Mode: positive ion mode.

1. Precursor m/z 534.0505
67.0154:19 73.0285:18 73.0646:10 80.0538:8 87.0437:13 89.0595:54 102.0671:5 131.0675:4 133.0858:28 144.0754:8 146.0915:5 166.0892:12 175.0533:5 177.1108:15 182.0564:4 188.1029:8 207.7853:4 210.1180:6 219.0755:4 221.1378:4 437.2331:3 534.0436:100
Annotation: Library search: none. Tentative formulas, best first: C14H22N3O15P2+ 0.12. tR 13.0 min.

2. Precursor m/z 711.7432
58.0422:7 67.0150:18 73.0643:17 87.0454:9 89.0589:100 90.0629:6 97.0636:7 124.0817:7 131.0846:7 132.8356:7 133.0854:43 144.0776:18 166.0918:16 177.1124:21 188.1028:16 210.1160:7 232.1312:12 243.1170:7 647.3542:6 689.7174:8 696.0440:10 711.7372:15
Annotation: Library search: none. No confident formula. tR 13.0 min.

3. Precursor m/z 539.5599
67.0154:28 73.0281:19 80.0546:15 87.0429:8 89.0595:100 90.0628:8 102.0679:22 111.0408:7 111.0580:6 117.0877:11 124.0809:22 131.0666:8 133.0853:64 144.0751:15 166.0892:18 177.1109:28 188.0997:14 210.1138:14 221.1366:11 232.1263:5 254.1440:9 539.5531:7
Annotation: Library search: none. No confident formula. tR 13.0 min.

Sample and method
Source: Mus musculus
MS platform: 6545 Q-TOF LC/MS
Sample metadata: treatment: ARDS, LPS; latitude and longitude as deposited: 40.00 N, 83.02 W; material: bronchoalveolar lavage fluid; health: ARDS; extract: chloroform-methanol-water (1:3:1)
Study: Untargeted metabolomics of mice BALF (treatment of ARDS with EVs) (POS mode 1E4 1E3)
